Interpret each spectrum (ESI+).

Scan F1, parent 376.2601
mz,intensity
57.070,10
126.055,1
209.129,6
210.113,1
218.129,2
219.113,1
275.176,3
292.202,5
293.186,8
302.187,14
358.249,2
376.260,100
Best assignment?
Likely CC(C)(C)C(=O)Nc1cc(NC(=O)C(C)(C)C)cc(NC(=O)C(C)(C)C)c1 (C21H33N3O3, [M+H]+). Class: Benzene and substituted derivatives. Estimated probability 0.74. Eluted at 657 s.
Peak assignments: 376.260 = C21H34N3O3+ (precursor); 358.249 = C21H32N3O2+; 302.187 = C17H24N3O2+; 293.186 = C16H25N2O3+; 292.202 = C16H26N3O2+; 275.176 = C16H23N2O2+; 219.113 = C12H15N2O2+; 218.129 = C12H16N3O+; 210.113 = C11H16NO3+; 209.129 = C11H17N2O2+; 126.055 = C6H8NO2+; 57.070 = C4H9+
Structure candidates for C21H33N3O3 [M+H]+, most likely first: CC(C)(C)C(=O)Nc1cc(NC(=O)C(C)(C)C)cc(NC(=O)C(C)(C)C)c1 (0.74); none of these (0.26)

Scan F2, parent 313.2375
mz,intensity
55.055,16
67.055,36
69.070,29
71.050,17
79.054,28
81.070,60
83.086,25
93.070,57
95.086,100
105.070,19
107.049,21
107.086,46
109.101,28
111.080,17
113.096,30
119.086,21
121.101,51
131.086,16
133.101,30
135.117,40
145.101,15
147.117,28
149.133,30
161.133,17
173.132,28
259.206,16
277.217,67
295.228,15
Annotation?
A weak lead: FA 18:1;O3, C18H34O5, [M+H-H2O]+. Estimated probability 0.51. Eluted at 652 s.
Peak assignments: 295.228 = C18H31O3+; 277.217 = C18H29O2+; 259.206 = C18H27O+; 161.133 = C12H17+; 149.133 = C11H17+; 147.117 = C11H15+; 145.101 = C11H13+; 135.117 = C10H15+; 133.101 = C10H13+; 131.086 = C10H11+; 121.101 = C9H13+; 119.086 = C9H11+; 113.096 = C7H13O+; 111.080 = C7H11O+; 109.101 = C8H13+; 107.086 = C8H11+; 107.049 = C7H7O+; 105.070 = C8H9+; 95.086 = C7H11+; 93.070 = C7H9+; 83.086 = C6H11+; 81.070 = C6H9+; 79.054 = C6H7+; 71.050 = C4H7O+; 69.070 = C5H9+; 67.055 = C5H7+; 55.055 = C4H7+

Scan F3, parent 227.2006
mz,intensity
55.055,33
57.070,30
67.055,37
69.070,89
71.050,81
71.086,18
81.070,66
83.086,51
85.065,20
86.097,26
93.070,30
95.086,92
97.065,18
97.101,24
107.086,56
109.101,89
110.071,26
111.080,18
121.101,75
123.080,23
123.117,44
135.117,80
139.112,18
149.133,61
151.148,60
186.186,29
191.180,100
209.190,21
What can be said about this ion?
Precursor loses H2O to 209.190, 2 H2O to 191.180. Fragments with one fitting formula: 151.148 C11H19+, 139.112 C9H15O+, 123.117 C9H15+, 111.080 C7H11O+, 109.101 C8H13+, 97.101 C7H13+, 97.065 C6H9O+, 95.086 C7H11+, 85.065 C5H9O+, 83.086 C6H11+, 81.070 C6H9+, 71.086 C5H11+, 71.050 C4H7O+, 69.070 C5H9+, 67.055 C5H7+, 57.070 C4H9+, 55.055 C4H7+. Eluted at 673 s.

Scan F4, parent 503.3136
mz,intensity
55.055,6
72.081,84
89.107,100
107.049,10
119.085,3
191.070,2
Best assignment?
Fragments with one fitting formula: 107.049 C7H7O+, 89.107 C4H13N2+, 72.081 C4H10N+, 55.055 C4H7+. Tentative formulas, best first: C28H43N2O6+ 0.10. Eluted at 670 s.

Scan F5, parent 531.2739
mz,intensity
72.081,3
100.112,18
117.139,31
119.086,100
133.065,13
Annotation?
Fragments with one fitting formula: 119.086 C9H11+, 117.139 C6H17N2+, 100.112 C6H14N+. Tentative formulas, best first: C25H43N2O8S+ 0.33. Eluted at 674 s.

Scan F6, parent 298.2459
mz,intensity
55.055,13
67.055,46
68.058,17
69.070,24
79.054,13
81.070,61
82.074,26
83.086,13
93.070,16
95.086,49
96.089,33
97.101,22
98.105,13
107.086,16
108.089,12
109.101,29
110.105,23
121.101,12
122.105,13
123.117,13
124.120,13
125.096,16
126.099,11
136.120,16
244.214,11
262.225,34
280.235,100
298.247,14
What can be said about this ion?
The ion is C18H33O3+. The selected precursor is its M+1 isotope peak. Eluted at 674 s.

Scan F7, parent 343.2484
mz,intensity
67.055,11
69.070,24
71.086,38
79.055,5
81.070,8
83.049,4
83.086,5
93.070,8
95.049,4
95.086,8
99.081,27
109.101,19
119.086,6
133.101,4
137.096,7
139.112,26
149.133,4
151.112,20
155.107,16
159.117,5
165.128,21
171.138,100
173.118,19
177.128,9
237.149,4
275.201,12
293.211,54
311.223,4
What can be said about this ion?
A weak lead: FA 18:2;O3 methyl ester, C19H34O5, [M+H]+. Estimated probability 0.59. Eluted at 654 s.
Peak assignments: 293.211 = C18H29O3+; 275.201 = C18H27O2+; 177.128 = C12H17O+; 173.118 = C9H17O3+; 171.138 = C10H19O2+; 165.128 = C11H17O+; 159.117 = C12H15+; 155.107 = C9H15O2+; 151.112 = C10H15O+; 139.112 = C9H15O+; 137.096 = C9H13O+; 133.101 = C10H13+; 119.086 = C9H11+; 109.101 = C8H13+; 99.081 = C6H11O+; 95.086 = C7H11+; 93.070 = C7H9+; 83.086 = C6H11+; 83.049 = C5H7O+; 81.070 = C6H9+; 79.055 = C6H7+; 71.086 = C5H11+; 69.070 = C5H9+; 67.055 = C5H7+

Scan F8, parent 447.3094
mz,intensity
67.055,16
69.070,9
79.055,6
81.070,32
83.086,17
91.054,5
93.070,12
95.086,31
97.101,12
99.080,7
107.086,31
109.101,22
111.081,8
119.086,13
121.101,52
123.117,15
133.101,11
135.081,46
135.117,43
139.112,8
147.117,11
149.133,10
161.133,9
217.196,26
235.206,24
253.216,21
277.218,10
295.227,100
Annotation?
Fragments with one fitting formula: 161.133 C12H17+, 149.133 C11H17+, 147.117 C11H15+, 139.112 C9H15O+, 135.117 C10H15+, 135.081 C9H11O+, 133.101 C10H13+, 123.117 C9H15+, 121.101 C9H13+, 119.086 C9H11+, 111.081 C7H11O+, 109.101 C8H13+, 107.086 C8H11+, 99.080 C6H11O+, 97.101 C7H13+, 95.086 C7H11+, 93.070 C7H9+, 83.086 C6H11+, 81.070 C6H9+, 79.055 C6H7+, 69.070 C5H9+, 67.055 C5H7+. Tentative formulas, best first: C27H43O5+ 0.45. Eluted at 666 s.

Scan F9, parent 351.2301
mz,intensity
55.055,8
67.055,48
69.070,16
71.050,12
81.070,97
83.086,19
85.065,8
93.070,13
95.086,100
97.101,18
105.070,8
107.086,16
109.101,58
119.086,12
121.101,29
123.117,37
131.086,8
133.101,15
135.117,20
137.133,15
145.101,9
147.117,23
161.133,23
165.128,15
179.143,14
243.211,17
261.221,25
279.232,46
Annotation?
Fragments with one fitting formula: 165.128 C11H17O+, 161.133 C12H17+, 147.117 C11H15+, 145.101 C11H13+, 137.133 C10H17+, 135.117 C10H15+, 133.101 C10H13+, 131.086 C10H11+, 123.117 C9H15+, 121.101 C9H13+, 119.086 C9H11+, 109.101 C8H13+, 107.086 C8H11+, 105.070 C8H9+, 97.101 C7H13+, 95.086 C7H11+, 93.070 C7H9+, 85.065 C5H9O+, 83.086 C6H11+, 81.070 C6H9+, 71.050 C4H7O+, 69.070 C5H9+, 67.055 C5H7+, 55.055 C4H7+. Tentative formulas, best first: C17H36O5P+ 0.09. Eluted at 651 s.

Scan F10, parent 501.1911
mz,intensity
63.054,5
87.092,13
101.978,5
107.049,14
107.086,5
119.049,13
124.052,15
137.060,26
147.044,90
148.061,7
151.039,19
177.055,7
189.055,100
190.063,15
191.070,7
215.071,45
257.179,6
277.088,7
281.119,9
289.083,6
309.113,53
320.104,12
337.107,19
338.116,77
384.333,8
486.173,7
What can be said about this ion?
Fragments with one fitting formula: 107.086 C8H11+, 107.049 C7H7O+, 87.092 C4H11N2+. Eluted at 674 s.

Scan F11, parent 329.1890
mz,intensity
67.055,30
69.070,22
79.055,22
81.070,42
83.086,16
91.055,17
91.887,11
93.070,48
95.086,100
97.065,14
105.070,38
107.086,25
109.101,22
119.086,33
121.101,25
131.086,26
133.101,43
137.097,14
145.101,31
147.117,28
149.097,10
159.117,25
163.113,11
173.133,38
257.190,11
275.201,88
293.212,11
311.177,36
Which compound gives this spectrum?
Precursor loses HCl to 293.212. Fragments with one fitting formula: 173.133 C13H17+, 159.117 C12H15+, 147.117 C11H15+, 145.101 C11H13+, 137.097 C9H13O+, 133.101 C10H13+, 131.086 C10H11+, 121.101 C9H13+, 119.086 C9H11+, 109.101 C8H13+, 107.086 C8H11+, 105.070 C8H9+, 97.065 C6H9O+, 95.086 C7H11+, 93.070 C7H9+, 91.055 C7H7+, 83.086 C6H11+, 81.070 C6H9+, 79.055 C6H7+, 69.070 C5H9+, 67.055 C5H7+. Eluted at 670 s.

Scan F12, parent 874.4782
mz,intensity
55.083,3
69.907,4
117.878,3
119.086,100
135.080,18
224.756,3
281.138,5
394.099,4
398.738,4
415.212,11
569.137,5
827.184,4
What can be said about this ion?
Fragments with one fitting formula: 135.080 C9H11O+, 119.086 C9H11+. Eluted at 669 s.

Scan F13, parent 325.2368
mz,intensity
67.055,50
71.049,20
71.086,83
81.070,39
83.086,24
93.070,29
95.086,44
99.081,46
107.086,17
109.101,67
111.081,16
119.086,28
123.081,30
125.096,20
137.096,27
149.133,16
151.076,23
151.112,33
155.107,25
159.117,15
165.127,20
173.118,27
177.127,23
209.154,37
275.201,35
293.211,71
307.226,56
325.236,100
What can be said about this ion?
A weak lead: FA 18:3;O2 methyl ester, C19H32O4, [M+H]+. Estimated probability 0.51. Eluted at 653 s.
Peak assignments: 325.236 = C19H33O4+ (precursor); 307.226 = C19H31O3+; 293.211 = C18H29O3+; 275.201 = C18H27O2+; 209.154 = C13H21O2+; 177.127 = C12H17O+; 173.118 = C9H17O3+; 165.127 = C11H17O+; 159.117 = C12H15+; 155.107 = C9H15O2+; 151.112 = C10H15O+; 151.076 = C9H11O2+; 149.133 = C11H17+; 137.096 = C9H13O+; 125.096 = C8H13O+; 123.081 = C8H11O+; 119.086 = C9H11+; 111.081 = C7H11O+; 109.101 = C8H13+; 107.086 = C8H11+; 99.081 = C6H11O+; 95.086 = C7H11+; 93.070 = C7H9+; 83.086 = C6H11+; 81.070 = C6H9+; 71.086 = C5H11+; 71.049 = C4H7O+; 67.055 = C5H7+

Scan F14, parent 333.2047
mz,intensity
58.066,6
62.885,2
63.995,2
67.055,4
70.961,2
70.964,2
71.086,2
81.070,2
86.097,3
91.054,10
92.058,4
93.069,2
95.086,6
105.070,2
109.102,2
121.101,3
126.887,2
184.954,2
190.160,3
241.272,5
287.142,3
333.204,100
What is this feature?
Fragments with one fitting formula: 121.101 C9H13+, 109.102 C8H13+, 105.070 C8H9+, 95.086 C7H11+, 93.069 C7H9+, 91.054 C7H7+, 86.097 C5H12N+, 81.070 C6H9+, 71.086 C5H11+, 67.055 C5H7+, 58.066 C3H8N+. Eluted at 656 s.

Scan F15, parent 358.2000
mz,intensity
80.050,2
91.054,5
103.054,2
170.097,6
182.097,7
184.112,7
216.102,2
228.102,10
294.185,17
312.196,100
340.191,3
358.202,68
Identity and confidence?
Ion formula probably C21H28NO4+. Estimated probability 0.89. Eluted at 666 s.
Peak assignments: 358.202 = C21H28NO4+ (precursor); 312.196 = C20H26NO2+; 294.185 = C20H24NO+; 228.102 = C14H14NO2+; 184.112 = C13H14N+; 182.097 = C13H12N+; 170.097 = C12H12N+; 91.054 = C7H7+

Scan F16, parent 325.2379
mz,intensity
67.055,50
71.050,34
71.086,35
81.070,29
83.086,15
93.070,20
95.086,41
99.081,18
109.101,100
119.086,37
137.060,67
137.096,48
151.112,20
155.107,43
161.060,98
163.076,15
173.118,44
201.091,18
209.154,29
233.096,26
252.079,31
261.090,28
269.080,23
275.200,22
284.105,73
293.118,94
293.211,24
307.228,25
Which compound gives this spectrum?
Likely formula C19H32O4 ([M+H]+, ion C19H33O4+). Estimated probability 0.78. Eluted at 674 s.
Peak assignments: 307.228 = C19H31O3+; 293.211 = C18H29O3+; 275.200 = C18H27O2+; 209.154 = C13H21O2+; 173.118 = C9H17O3+; 163.076 = C10H11O2+; 161.060 = C10H9O2+; 155.107 = C9H15O2+; 151.112 = C10H15O+; 137.096 = C9H13O+; 137.060 = C8H9O2+; 119.086 = C9H11+; 109.101 = C8H13+; 99.081 = C6H11O+; 95.086 = C7H11+; 93.070 = C7H9+; 83.086 = C6H11+; 81.070 = C6H9+; 71.086 = C5H11+; 71.050 = C4H7O+; 67.055 = C5H7+

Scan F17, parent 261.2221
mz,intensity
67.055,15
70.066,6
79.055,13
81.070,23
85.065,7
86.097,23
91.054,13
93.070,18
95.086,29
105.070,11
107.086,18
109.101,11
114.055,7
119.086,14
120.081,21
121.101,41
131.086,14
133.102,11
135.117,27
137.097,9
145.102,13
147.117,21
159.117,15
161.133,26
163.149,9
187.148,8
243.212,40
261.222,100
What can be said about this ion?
Precursor loses H2O to 243.212. Fragments with one fitting formula: 163.149 C12H19+, 161.133 C12H17+, 159.117 C12H15+, 147.117 C11H15+, 145.102 C11H13+, 137.097 C9H13O+, 135.117 C10H15+, 133.102 C10H13+, 131.086 C10H11+, 121.101 C9H13+, 119.086 C9H11+, 109.101 C8H13+, 107.086 C8H11+, 105.070 C8H9+, 95.086 C7H11+, 93.070 C7H9+, 91.054 C7H7+, 85.065 C5H9O+, 81.070 C6H9+, 79.055 C6H7+, 67.055 C5H7+. Eluted at 651 s.

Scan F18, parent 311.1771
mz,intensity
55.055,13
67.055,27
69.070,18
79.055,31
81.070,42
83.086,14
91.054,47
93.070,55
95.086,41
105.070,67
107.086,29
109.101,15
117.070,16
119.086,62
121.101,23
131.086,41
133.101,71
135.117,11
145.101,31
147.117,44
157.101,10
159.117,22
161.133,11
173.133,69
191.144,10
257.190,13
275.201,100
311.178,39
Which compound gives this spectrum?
Ion formula probably C18H28ClO2+. Estimated probability 0.50. Eluted at 669 s.
Peak assignments: 311.178 = C18H28ClO2+ (precursor); 275.201 = C18H27O2+; 257.190 = C18H25O+; 191.144 = C13H19O+; 173.133 = C13H17+; 161.133 = C12H17+; 159.117 = C12H15+; 157.101 = C12H13+; 147.117 = C11H15+; 145.101 = C11H13+; 135.117 = C10H15+; 133.101 = C10H13+; 131.086 = C10H11+; 121.101 = C9H13+; 119.086 = C9H11+; 117.070 = C9H9+; 109.101 = C8H13+; 107.086 = C8H11+; 105.070 = C8H9+; 95.086 = C7H11+; 93.070 = C7H9+; 91.054 = C7H7+; 83.086 = C6H11+; 81.070 = C6H9+; 79.055 = C6H7+; 69.070 = C5H9+; 67.055 = C5H7+; 55.055 = C4H7+

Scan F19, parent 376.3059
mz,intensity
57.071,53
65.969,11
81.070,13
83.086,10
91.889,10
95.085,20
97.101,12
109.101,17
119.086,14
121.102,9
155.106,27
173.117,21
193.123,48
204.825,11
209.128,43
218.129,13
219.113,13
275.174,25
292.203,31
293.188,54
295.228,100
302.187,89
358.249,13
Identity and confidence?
Ion formula probably C20H42NO5+. This spectrum alone may not be enough to confirm it. Estimated probability 0.60. Eluted at 664 s.
Peak assignments: 295.228 = C18H31O3+; 193.123 = C12H17O2+; 173.117 = C9H17O3+; 155.106 = C9H15O2+; 121.102 = C9H13+; 119.086 = C9H11+; 109.101 = C8H13+; 97.101 = C7H13+; 95.085 = C7H11+; 83.086 = C6H11+; 81.070 = C6H9+; 57.071 = C4H9+

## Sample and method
Sample origin: Bacteroides thetaiotaomicron
Mass spectrometer: Q Exactive
Strain: VPI-5482
Method: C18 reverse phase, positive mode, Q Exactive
Medium: PSB
Extract: C18 SPE, methanol-water (1:1)
Treatment: Pickles extract
Time: 72 h
Study: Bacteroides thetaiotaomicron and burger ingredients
